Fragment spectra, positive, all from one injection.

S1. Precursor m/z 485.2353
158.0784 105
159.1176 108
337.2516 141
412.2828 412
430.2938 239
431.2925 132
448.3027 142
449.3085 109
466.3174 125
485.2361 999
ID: Small ions: 159.1176 C12H15+. tR 183 s.

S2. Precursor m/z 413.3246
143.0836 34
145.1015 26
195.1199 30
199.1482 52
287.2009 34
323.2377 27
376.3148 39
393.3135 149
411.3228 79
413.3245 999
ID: Small ions: 145.1015 C11H13+. tR 472 s.

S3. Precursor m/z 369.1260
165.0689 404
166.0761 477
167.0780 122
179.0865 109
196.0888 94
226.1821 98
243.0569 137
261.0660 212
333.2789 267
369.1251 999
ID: The ion is C21H22O4P+. tR 417 s.

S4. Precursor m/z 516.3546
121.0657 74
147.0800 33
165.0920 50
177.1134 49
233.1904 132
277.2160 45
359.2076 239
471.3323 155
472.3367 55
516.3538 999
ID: Best ion formula, uncertain: C27H50NO8+. tR 400 s.
Peak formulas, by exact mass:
  516.3538 C27H50NO8+ (precursor)
  471.3323 C26H47O7+ (CH3NO lost)
  359.2076 C18H31O7+
  277.2160 C18H29O2+
  233.1904 C16H25O+
  165.0920 C10H13O2+
  147.0800 C10H11O+
  121.0657 C8H9O+
Ranked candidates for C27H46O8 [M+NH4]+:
  CC(C)(C)CC(C)(C)c1ccc(OCCOCCOCCOCCOCCOCCOC=O)cc1 (in silico): 0.17
  none of these: 0.83

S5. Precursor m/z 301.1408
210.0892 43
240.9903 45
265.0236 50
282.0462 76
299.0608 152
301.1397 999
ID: The ion is C16H22NaO4+. This scan alone may not settle the call. tR 366 s.

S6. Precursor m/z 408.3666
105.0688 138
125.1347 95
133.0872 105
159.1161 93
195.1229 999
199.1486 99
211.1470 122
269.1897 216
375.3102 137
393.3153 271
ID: Ion C22H50NO5+, likely [M+NH4]+ of C22H46O5; structure open. Class: Organooxygen compounds. This scan alone may not settle the call. tR 473 s.
Peak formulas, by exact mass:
  195.1229 C8H19O5+
  159.1161 C12H15+
  105.0688 C8H9+
Ranked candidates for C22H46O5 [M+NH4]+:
  2-[2-[2-(2-tetradecoxyethoxy)ethoxy]ethoxy]ethanol, CCCCCCCCCCCCCCOCCOCCOCCOCCO: 0.38
  none of these: 0.62

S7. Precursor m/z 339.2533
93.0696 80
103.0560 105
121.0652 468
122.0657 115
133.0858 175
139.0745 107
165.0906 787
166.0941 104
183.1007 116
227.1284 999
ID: [M+H]+ of C20H34O4; best candidate, uncertain: CC(C)(C)CC(C)(C)c1ccc(OCCOCCOCCO)cc1. tR 334 s.
Peak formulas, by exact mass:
  227.1284 C12H19O4+
  183.1007 C10H15O3+
  165.0906 C10H13O2+
  139.0745 C8H11O2+
  121.0652 C8H9O+
  93.0696 C7H9+
Ranked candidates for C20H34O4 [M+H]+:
  CC(C)(C)CC(C)(C)c1ccc(OCCOCCOCCO)cc1: 0.67
  CCCCCC(C)(C)c1ccc(OCCOCCOCCO)cc1: 0.03
  none of these: 0.30

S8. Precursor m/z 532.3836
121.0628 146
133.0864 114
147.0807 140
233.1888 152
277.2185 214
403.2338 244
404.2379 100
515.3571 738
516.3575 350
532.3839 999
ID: Likely CC(C)(C)CC(C)(C)c1ccc(OCCOCCOCCOCCOCCOCCOCCO)cc1 (C28H50O8, [M+NH4]+). Class: Benzene and substituted derivatives. tR 328 s.
Peak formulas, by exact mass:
  532.3839 C28H54NO8+ (precursor)
  515.3571 C28H51O8+ (NH3 lost)
  403.2338 C20H35O8+ from *c1ccc(OCCOCCOCCOCCOCCOCCOCCO)cc1
  233.1888 C16H25O+ from *CCOc1ccc(C(C)(C)CC(C)(C)C)cc1
  147.0807 C10H11O+
Ranked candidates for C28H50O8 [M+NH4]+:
  CC(C)(C)CC(C)(C)c1ccc(OCCOCCOCCOCCOCCOCCOCCO)cc1: 0.74
  CCCCCC(C)(C)c1ccc(OCCOCCOCCOCCOCCOCCOCCO)cc1: 0.04
  none of these: 0.22

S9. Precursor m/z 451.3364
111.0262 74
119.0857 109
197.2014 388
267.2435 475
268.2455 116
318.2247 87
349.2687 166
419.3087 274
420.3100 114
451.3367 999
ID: Neutral losses: CH4O to 419.3087. Small ions: 119.0857 C9H11+. tR 275 s.

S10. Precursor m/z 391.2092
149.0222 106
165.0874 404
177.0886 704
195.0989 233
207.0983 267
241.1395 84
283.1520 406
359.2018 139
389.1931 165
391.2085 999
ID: Best ion formula, uncertain: C20H32NaO6+. tR 184 s.
Peak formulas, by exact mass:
  391.2085 C20H32NaO6+ (precursor)
  241.1395 C11H22NaO4+
  207.0983 C10H16NaO3+
  195.0989 C9H16NaO3+
  177.0886 C9H14NaO2+
  165.0874 C8H14NaO2+
  149.0222 C8H5O3+

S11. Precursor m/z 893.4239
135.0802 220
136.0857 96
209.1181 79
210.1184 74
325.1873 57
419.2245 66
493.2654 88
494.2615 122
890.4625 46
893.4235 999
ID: Ion C54H62NaO10+, likely [M+Na]+ of C54H62O10; structure open. Class: Benzene and substituted derivatives. Another ion of the same compound would help confirm this. tR 417 s.
Peak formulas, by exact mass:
  893.4235 C54H62NaO10+ (precursor)
  325.1873 C14H29O8+
  209.1181 C12H17O3+
  135.0802 C9H11O+

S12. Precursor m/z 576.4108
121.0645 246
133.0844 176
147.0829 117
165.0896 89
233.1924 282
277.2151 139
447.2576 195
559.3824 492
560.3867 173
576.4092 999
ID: [M+NH4]+ of C30H54O9; best candidate, uncertain: Anapoe-X-114, CC(C)(C)CC(C)(C)c1ccc(OCCOCCOCCOCCOCCOCCOCCOCCO)cc1. This scan alone may not settle the call. tR 327 s.
Peak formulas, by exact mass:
  576.4092 C30H58NO9+ (precursor)
  559.3824 C30H55O9+ (NH3 lost)
  447.2576 C22H39O9+
  277.2151 C18H29O2+
  121.0645 C8H9O+
Ranked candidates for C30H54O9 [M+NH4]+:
  Anapoe-X-114, CC(C)(C)CC(C)(C)c1ccc(OCCOCCOCCOCCOCCOCCOCCOCCO)cc1: 0.53
  CCCCCCCCc1ccc(OCCOCCOCCOCCOCCOCCOCCOCCO)cc1: 0.04
  none of these: 0.43

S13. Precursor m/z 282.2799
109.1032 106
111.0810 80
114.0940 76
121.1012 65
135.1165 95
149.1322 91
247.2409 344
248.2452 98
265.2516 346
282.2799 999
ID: The ion is C18H36NO+. tR 476 s.
Peak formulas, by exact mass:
  282.2799 C18H36NO+ (precursor)
  265.2516 C18H33O+ (NH3 lost)
  247.2409 C18H31+ (H2O + NH3 lost)
  149.1322 C11H17+
  135.1165 C10H15+
  121.1012 C9H13+
  111.0810 C7H11O+

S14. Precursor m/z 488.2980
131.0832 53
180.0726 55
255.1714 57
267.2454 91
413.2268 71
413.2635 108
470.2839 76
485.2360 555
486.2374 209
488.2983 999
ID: The ion is C26H43NNaO6+. This scan alone may not settle the call. tR 182 s.

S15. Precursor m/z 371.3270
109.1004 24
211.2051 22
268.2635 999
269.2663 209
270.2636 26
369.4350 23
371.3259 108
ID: Best ion formula, uncertain: C21H43N2O3+. tR 225 s.
Peak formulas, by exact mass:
  371.3259 C21H43N2O3+ (precursor)
  268.2635 C17H34NO+

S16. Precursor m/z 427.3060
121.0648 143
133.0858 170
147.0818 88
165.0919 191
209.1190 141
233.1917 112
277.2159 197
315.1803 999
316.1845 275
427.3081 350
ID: Likely CC(C)(C)CC(C)(C)c1ccc(OCCOCCOCCOCCOCCO)cc1 (C24H42O6, [M+H]+). Class: Benzene and substituted derivatives. tR 332 s.
Peak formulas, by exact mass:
  427.3081 C24H43O6+ (precursor)
  315.1803 C16H27O6+ from *c1ccc(OCCOCCOCCOCCOCCO)cc1
  277.2159 C18H29O2+ from *CCOCCOc1ccc(C(C)(C)CC(C)(C)C)cc1
  165.0919 C10H13O2+
  121.0648 C8H9O+
Ranked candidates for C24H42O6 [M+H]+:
  CC(C)(C)CC(C)(C)c1ccc(OCCOCCOCCOCCOCCO)cc1: 0.72
  none of these: 0.28

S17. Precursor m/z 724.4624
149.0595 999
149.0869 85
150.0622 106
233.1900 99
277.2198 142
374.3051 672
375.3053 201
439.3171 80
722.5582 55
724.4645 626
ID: The ion is C39H66NO11+. Class: Benzene and substituted derivatives. This scan alone may not settle the call. tR 471 s.
Peak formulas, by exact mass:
  724.4645 C39H66NO11+ (precursor)
  375.3053 C28H39+
  374.3051 C24H40NO2+
  233.1900 C16H25O+
  149.0595 C9H9O2+

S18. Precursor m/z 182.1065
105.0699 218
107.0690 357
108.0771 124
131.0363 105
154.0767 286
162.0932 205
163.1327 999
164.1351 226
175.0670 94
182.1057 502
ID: Small ions: 105.0699 C8H9+. tR 166 s.

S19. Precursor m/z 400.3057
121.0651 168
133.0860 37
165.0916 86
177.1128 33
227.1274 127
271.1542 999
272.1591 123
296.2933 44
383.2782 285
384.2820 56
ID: [M+NH4]+ of C22H38O5; best candidate, uncertain: Triton X-45(n=4), CC(C)(C)CC(C)(C)c1ccc(OCCOCCOCCOCCO)cc1. Class: Benzene and substituted derivatives. tR 334 s.
Peak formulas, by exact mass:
  383.2782 C22H39O5+ (NH3 lost)
  296.2933 C19H38NO+
  271.1542 C14H23O5+
  227.1274 C12H19O4+
  165.0916 C10H13O2+
  121.0651 C8H9O+
Ranked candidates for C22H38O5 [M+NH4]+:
  Triton X-45(n=4), CC(C)(C)CC(C)(C)c1ccc(OCCOCCOCCOCCO)cc1: 0.67
  CCCCCC(C)(C)c1ccc(OCCOCCOCCOCCO)cc1: 0.03
  none of these: 0.30

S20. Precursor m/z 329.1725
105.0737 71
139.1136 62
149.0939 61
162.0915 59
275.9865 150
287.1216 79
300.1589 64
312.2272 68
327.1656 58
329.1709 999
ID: Best ion formula, uncertain: C18H26NaO4+. This scan alone may not settle the call. tR 180 s.

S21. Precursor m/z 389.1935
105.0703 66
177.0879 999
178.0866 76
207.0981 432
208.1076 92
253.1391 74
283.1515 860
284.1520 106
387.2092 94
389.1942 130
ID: Best ion formula, uncertain: C20H30NaO6+. This scan alone may not settle the call. tR 181 s.
Peak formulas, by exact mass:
  389.1942 C20H30NaO6+ (precursor)
  283.1515 C13H24NaO5+
  207.0981 C10H16NaO3+
  177.0879 C9H14NaO2+
  105.0703 C8H9+

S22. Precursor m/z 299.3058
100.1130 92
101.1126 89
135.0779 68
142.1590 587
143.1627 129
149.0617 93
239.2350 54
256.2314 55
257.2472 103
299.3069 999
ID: Formula candidates: C18H39N2O+, score 0.19. Small ions: 142.1590 C9H20N+, 100.1130 C6H14N+. tR 201 s.

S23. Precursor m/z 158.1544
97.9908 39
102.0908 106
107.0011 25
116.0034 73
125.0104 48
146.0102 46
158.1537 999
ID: Ion C9H20NO+, likely [M+H]+ of C9H19NO; structure open. tR 198 s.

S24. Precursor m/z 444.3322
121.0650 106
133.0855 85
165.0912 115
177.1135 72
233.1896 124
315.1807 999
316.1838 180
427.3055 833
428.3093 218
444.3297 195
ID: Likely CC(C)(C)CC(C)(C)c1ccc(OCCOCCOCCOCCOCCO)cc1 (C24H42O6, [M+NH4]+). Class: Benzene and substituted derivatives. tR 333 s.
Peak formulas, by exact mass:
  444.3297 C24H46NO6+ (precursor)
  427.3055 C24H43O6+ (NH3 lost)
  315.1807 C16H27O6+ from *c1ccc(OCCOCCOCCOCCOCCO)cc1
  233.1896 C16H25O+ from *CCOc1ccc(C(C)(C)CC(C)(C)C)cc1
  165.0912 C10H13O2+
  121.0650 C8H9O+
Ranked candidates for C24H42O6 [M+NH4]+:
  CC(C)(C)CC(C)(C)c1ccc(OCCOCCOCCOCCOCCO)cc1: 0.74
  CCCCCC(C)(C)c1ccc(OCCOCCOCCOCCOCCO)cc1: 0.05
  none of these: 0.21

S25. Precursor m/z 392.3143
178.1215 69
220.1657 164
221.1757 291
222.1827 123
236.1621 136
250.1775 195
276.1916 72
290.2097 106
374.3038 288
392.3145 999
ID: Best ion formula, uncertain: C24H42NO3+. This scan alone may not settle the call. tR 444 s.

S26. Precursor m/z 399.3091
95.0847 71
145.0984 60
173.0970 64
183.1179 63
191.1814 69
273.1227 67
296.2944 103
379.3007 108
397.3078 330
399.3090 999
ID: The ion is C21H44NaO5+. Another ion of the same compound would help confirm this. tR 436 s.

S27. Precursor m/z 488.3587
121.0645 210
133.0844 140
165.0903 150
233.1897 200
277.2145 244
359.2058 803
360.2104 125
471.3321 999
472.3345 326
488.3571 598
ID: Likely CC(C)(C)CC(C)(C)c1ccc(OCCOCCOCCOCCOCCOCCO)cc1 (C26H46O7, [M+NH4]+). Class: Benzene and substituted derivatives. tR 331 s.
Peak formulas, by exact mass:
  488.3571 C26H50NO7+ (precursor)
  471.3321 C26H47O7+ (NH3 lost)
  359.2058 C18H31O7+ from *c1ccc(OCCOCCOCCOCCOCCOCCO)cc1
  233.1897 C16H25O+ from *CCOc1ccc(C(C)(C)CC(C)(C)C)cc1
  165.0903 C10H13O2+
  121.0645 C8H9O+
Ranked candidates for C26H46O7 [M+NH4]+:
  CC(C)(C)CC(C)(C)c1ccc(OCCOCCOCCOCCOCCOCCO)cc1: 0.76
  none of these: 0.24

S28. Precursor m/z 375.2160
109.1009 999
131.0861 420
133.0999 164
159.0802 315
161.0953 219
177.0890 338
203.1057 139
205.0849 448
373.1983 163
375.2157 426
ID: Ion C22H31O5+, likely [M+H]+ of C22H30O5; structure open. tR 189 s.
Peak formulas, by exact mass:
  375.2157 C22H31O5+ (precursor)
  205.0849 C12H13O3+
  203.1057 C13H15O2+
  161.0953 C11H13O+
  159.0802 C11H11O+
  131.0861 C10H11+
  109.1009 C8H13+

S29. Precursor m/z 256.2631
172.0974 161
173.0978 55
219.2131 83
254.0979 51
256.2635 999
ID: Best ion formula, uncertain: C16H34NO+. tR 459 s.

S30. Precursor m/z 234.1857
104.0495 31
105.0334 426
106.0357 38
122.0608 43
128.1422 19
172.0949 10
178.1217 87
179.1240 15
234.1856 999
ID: [M+H]+ of C15H23NO; best candidate, uncertain: N,N-dibutylbenzamide, CCCCN(CCCC)C(=O)c1ccccc1. Class: Benzene and substituted derivatives. tR 270 s.
Peak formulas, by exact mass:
  234.1856 C15H24NO+ (precursor)
  178.1217 C11H16NO+ (C4H8 lost)
  128.1422 C8H18N+
  122.0608 C7H8NO+
  105.0334 C7H5O+
  104.0495 C7H6N+
Ranked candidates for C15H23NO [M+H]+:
  N,N-dibutylbenzamide, CCCCN(CCCC)C(=O)c1ccccc1: 0.51
  none of these: 0.49

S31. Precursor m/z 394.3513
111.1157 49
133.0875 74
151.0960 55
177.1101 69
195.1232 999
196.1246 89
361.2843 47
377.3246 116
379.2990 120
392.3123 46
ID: [M+NH4]+ of C21H44O5; a weak lead is 2-[2-[2-(2-tridecan-7-yloxyethoxy)ethoxy]ethoxy]ethanol, CCCCCCC(CCCCCC)OCCOCCOCCOCCO or something close to it. Class: Organooxygen compounds. tR 434 s.
Peak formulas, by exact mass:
  377.3246 C21H45O5+ (NH3 lost)
  195.1232 C8H19O5+
  151.0960 C6H15O4+
  111.1157 C8H15+
Ranked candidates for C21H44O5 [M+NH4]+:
  2-[2-[2-(2-tridecoxyethoxy)ethoxy]ethoxy]ethanol, CCCCCCCCCCCCCOCCOCCOCCOCCO: 0.30
  2-[2-[2-(2-tridecan-7-yloxyethoxy)ethoxy]ethoxy]ethanol, CCCCCCC(CCCCCC)OCCOCCOCCOCCO: 0.03
  CCCCCCCCCCCC(C)OCCOCCOCCOCCO (in silico): 0.03
  none of these: 0.64

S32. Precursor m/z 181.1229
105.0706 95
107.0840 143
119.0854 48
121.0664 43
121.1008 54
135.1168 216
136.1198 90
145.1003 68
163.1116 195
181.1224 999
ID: Likely Dihydroactinidiolide, CC1(C)CCCC2(C)OC(=O)C=C12 (C11H16O2, [M+H]+). Class: Benzofurans. tR 194 s.
Peak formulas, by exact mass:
  181.1224 C11H17O2+ (precursor)
  163.1116 C11H15O+ (H2O lost)
  145.1003 C11H13+ (2 H2O lost)
  135.1168 C10H15+ (CH2O2 lost)
  121.1008 C9H13+ (C2H4O2 lost)
  119.0854 C9H11+ (C2H6O2 lost)
  105.0706 C8H9+ (C3H8O2 lost)
Ranked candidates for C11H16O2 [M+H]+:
  Dihydroactinidiolide, CC1(C)CCCC2(C)OC(=O)C=C12: 0.80
  none of these: 0.20

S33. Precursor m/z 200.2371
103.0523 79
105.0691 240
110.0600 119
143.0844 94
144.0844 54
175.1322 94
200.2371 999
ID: Best ion formula, uncertain: C13H30N+. tR 185 s.

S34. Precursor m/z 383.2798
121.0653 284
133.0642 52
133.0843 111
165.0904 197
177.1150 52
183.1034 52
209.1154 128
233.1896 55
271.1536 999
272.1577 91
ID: Likely Triton X-45(n=4), CC(C)(C)CC(C)(C)c1ccc(OCCOCCOCCOCCO)cc1 (C22H38O5, [M+H]+). Class: Benzene and substituted derivatives. tR 334 s.
Peak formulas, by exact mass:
  271.1536 C14H23O5+ from *c1ccc(OCCOCCOCCOCCO)cc1
  233.1896 C16H25O+ from *CCOc1ccc(C(C)(C)CC(C)(C)C)cc1
  165.0904 C10H13O2+
  133.0642 C9H9O+
  121.0653 C8H9O+
Ranked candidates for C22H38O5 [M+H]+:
  Triton X-45(n=4), CC(C)(C)CC(C)(C)c1ccc(OCCOCCOCCOCCO)cc1: 0.72
  none of these: 0.28

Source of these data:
Organism or sample type: Cyanobacteria
Acquired on: maXis
Title: Cyanobacteria Plate 32 33 34
Repository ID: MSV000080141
